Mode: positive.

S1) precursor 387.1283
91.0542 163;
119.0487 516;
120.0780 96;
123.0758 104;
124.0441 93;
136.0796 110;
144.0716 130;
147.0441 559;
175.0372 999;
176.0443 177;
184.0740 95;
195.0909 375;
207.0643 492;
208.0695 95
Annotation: Likely formula C17H22O10 ([M+H]+, ion C17H23O10+). Some main peaks are unassigned, so the spectrum may be mixed. It comes off at 3.3 min.

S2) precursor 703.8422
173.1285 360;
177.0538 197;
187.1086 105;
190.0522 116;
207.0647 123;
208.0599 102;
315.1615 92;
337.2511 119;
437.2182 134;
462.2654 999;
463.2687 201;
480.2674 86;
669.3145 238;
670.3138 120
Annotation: Fragments with one fitting formula: 173.1285 C8H17N2O2+. It comes off at 5.0 min.

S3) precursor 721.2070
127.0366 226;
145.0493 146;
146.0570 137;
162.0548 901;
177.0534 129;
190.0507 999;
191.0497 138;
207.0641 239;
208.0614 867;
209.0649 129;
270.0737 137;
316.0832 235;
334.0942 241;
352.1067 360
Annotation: Fragments with one fitting formula: 145.0493 C6H9O4+. It comes off at 3.5 min.

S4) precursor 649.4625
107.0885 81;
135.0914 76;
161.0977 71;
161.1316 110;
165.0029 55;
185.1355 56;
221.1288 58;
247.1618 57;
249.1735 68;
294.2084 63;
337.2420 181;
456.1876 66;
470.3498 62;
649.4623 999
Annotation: Fragments with one fitting formula: 135.0914 C8H11N2+. It comes off at 7.2 min.

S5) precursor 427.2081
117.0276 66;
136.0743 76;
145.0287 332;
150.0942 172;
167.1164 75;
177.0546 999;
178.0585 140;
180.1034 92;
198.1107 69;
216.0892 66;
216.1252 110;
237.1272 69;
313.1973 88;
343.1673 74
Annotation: Likely formula C20H30N2O8 ([M+H]+, ion C20H31N2O8+). This scan alone may not settle the call. It comes off at 2.9 min.
Possible structures for C20H30N2O8 [M+H]+ (probability): COc1cc(C=CC(=O)NCCCCNCC(=O)C(O)C(O)C(O)CO)ccc1O (in silico), p=15% | something else, p=85%
Peaks: 237.1272 = C17H17O+ | 216.1252 = C13H16N2O+• | 177.0546 = C10H9O3+ | 145.0287 = C9H5O2+

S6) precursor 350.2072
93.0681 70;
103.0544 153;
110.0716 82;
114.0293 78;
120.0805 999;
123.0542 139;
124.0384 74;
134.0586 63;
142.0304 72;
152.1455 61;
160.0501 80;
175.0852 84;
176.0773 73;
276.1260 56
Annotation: Likely formula C18H27N3O4 ([M+H]+, ion C18H28N3O4+). It comes off at 3.2 min.
Possible structures for C18H27N3O4 [M+H]+ (probability): Phe-Ala-Ile, CCC(C)C(NC(=O)C(C)NC(=O)C(N)Cc1ccccc1)C(=O)O, p=15% | Phe-Leu-Ala, CC(C)CC(NC(=O)C(N)Cc1ccccc1)C(=O)NC(C)C(=O)O, p=8% | Phe-Ile-Ala, CCC(C)C(NC(=O)C(N)Cc1ccccc1)C(=O)NC(C)C(=O)O, p=4% | something else, p=73%
Peaks: 160.0501 = C8H6N3O+ | 124.0384 = C6H6NO2+ | 123.0542 = C6H7N2O+ | 120.0805 = C8H10N+ | 114.0293 = C3H4N3O2+ | 110.0716 = C5H8N3+ | 103.0544 = C8H7+

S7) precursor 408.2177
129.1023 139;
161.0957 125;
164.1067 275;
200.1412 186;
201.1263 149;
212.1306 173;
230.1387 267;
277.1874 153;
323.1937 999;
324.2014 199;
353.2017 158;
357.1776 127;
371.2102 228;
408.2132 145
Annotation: Fragments with one fitting formula: 164.1067 C10H14NO+, 129.1023 C6H13N2O+. It comes off at 3.2 min.

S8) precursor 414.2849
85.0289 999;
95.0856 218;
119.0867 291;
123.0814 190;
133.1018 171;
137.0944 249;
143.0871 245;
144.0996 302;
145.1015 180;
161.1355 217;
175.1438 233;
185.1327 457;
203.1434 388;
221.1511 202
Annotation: Fragments with one fitting formula: 145.1015 C11H13+, 95.0856 C7H11+. It comes off at 5.6 min.

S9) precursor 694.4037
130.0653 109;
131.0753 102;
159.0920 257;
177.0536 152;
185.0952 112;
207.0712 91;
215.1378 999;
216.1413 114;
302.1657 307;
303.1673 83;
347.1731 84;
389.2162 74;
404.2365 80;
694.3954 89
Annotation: Fragments with one fitting formula: 159.0920 C10H11N2+, 130.0653 C9H8N+. It comes off at 5.1 min.

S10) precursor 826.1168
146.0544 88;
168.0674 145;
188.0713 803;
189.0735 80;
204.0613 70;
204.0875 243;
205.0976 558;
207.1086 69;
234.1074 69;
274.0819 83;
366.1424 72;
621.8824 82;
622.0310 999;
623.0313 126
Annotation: Unknown. It comes off at 2.4 min.

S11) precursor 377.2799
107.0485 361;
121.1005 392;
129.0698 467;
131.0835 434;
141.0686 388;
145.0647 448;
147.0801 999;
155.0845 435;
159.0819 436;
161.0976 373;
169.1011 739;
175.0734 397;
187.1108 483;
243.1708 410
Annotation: Fragments with one fitting formula: 169.1011 C13H13+, 129.0698 C10H9+. It comes off at 5.0 min.

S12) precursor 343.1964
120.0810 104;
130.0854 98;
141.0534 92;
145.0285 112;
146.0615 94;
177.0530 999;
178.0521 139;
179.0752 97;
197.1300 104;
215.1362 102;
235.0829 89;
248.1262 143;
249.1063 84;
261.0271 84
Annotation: Fragments with one fitting formula: 120.0810 C8H10N+. It comes off at 2.7 min.

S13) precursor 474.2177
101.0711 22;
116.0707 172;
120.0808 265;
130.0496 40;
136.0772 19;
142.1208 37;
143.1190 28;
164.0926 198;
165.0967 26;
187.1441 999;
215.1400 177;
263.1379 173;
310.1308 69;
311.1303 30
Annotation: Fragments with one fitting formula: 164.0926 C7H10N5+, 120.0808 C8H10N+, 116.0707 C5H10NO2+. It comes off at 3.8 min.

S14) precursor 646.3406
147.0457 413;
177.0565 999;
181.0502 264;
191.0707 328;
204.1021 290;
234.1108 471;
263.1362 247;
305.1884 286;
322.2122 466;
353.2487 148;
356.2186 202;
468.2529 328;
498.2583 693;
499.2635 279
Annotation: No confident match or formula. It comes off at 4.7 min.

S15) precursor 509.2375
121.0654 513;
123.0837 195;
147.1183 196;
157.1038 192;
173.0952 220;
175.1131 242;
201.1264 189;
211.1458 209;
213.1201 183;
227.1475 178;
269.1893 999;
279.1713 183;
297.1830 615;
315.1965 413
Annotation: Tentative composition C26H37O10+. This scan alone may not settle the call. It comes off at 4.5 min.

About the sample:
Sample origin: Mus musculus
Mass spectrometer: maXis
Preparation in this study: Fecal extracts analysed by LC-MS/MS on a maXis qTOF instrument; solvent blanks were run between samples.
Sample metadata: material: feces; method: maXis qTOF, LC-MS/MS; treatment: antibiotics (ampicillin, vancomycin, neomycin, metronidazole) and bile acid gavage
Title: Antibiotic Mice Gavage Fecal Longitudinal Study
